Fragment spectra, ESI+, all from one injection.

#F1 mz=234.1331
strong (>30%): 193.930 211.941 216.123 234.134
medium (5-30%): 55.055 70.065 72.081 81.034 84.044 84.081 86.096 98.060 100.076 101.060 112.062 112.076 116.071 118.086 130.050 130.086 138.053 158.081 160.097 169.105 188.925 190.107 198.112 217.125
C10H20NO5+; most likely C10H19NO5 as [M+H]+. No structure assigned. Estimated probability 0.82. RT 0.3 min.

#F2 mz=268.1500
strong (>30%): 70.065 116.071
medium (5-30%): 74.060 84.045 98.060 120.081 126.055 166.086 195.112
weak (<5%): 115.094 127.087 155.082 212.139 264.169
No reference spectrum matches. Formula candidates: C9H22N3O6+ (73% of fragment height). If right, neutral C9H21N3O6, [M+H]+. Fragments with one fitting formula: 116.071 C5H10NO2+, 98.060 C5H8NO+, 74.060 C3H8NO+, 70.065 C4H8N+. Possible markers: 70.065 (proline immonium). RT 0.8 min.

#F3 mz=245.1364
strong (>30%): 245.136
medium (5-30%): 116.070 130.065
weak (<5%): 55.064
Ion formula C10H22NaO5+; adduct and structure open. Another ion of the same compound would help confirm this. RT 1.6 min.

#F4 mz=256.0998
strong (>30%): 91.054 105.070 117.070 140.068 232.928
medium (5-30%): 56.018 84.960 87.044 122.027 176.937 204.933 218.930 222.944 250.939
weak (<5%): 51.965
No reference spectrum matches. Formula candidates: C12H18NO3S+ (44% of fragment height). Fragments with one fitting formula: 117.070 C9H9+, 105.070 C8H9+, 91.054 C7H7+, 87.044 C4H7O2+. Possible markers: 91.054 (benzyl or tropylium). RT 1.7 min.

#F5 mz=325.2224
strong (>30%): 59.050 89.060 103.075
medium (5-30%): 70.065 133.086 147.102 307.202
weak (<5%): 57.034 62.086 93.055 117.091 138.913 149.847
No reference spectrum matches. No confident formula. Fragments with one fitting formula: 133.086 C6H13O3+, 103.075 C5H11O2+, 89.060 C4H9O2+, 70.065 C4H8N+, 59.050 C3H7O+. Possible markers: 133.086 (polyethylene glycol unit), 89.060 (polyethylene glycol unit), 70.065 (proline immonium). RT 2.9 min.

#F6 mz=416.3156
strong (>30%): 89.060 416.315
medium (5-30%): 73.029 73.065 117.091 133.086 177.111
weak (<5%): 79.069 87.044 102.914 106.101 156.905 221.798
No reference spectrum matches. No confident formula. Fragments with one fitting formula: 133.086 C6H13O3+, 117.091 C6H13O2+, 89.060 C4H9O2+, 73.065 C4H9O+, 73.029 C3H5O2+. Possible markers: 133.086 (polyethylene glycol unit), 89.060 (polyethylene glycol unit). RT 3.7 min.

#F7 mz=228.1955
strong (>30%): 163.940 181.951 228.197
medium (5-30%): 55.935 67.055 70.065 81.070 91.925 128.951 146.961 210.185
Ion formula C13H26NO2+; adduct and structure open. A better scan would help confirm this. RT 4.1 min.

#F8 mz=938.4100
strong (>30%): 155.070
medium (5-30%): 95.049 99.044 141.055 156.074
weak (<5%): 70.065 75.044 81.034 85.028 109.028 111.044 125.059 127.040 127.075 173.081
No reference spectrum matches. No confident formula. Fragments with one fitting formula: 155.070 C8H11O3+, 141.055 C7H9O3+, 99.044 C5H7O2+, 95.049 C6H7O+. RT 5.3 min.

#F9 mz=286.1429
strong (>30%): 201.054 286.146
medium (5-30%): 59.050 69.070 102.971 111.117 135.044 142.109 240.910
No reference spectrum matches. Formula candidates: C17H20NO3+ (71% of fragment height). If right, neutral C17H19NO3, [M+H]+. Fragments with one fitting formula: 111.117 C8H15+, 69.070 C5H9+, 59.050 C3H7O+. RT 5.3 min.

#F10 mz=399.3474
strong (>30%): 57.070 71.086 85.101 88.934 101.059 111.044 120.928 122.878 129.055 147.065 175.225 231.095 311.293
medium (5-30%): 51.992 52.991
C24H47O4+; most likely C24H46O4 as [M+H]+. No structure assigned. Class: Fatty Acyls. Estimated probability 0.94. RT 7.1 min.
Candidates for C24H46O4 [M+H]+, with the chance of each: bis(7-methyloctyl) hexanedioate, CC(C)CCCCCCOC(=O)CCCCC(=O)OCCCCCCC(C)C 0.16 | dinonyl hexanedioate, CCCCCCCCCOC(=O)CCCCC(=O)OCCCCCCCCC 0.03 | other 0.81

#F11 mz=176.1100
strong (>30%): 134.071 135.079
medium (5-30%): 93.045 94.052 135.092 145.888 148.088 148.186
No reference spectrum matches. No confident formula. RT 9.5 min.

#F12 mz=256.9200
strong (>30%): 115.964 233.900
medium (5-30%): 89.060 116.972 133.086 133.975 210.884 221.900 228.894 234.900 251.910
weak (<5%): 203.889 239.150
Reads as inorganic or metal-containing ion. Estimated probability 0.80. RT 11.9 min.

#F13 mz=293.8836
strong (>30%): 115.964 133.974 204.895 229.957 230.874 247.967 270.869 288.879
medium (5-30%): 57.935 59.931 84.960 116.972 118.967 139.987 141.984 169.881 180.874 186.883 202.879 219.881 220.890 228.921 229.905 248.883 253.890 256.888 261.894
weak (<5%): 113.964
Reads as inorganic or metal-containing ion. Estimated probability 0.80. RT 11.9 min.

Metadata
Organism: Homo sapiens
MS platform: Q Exactive
Preparation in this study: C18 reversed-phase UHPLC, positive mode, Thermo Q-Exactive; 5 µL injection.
Time: 12:00
Method: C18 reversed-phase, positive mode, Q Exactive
Data set: SEED - - part 1 Jan 2018
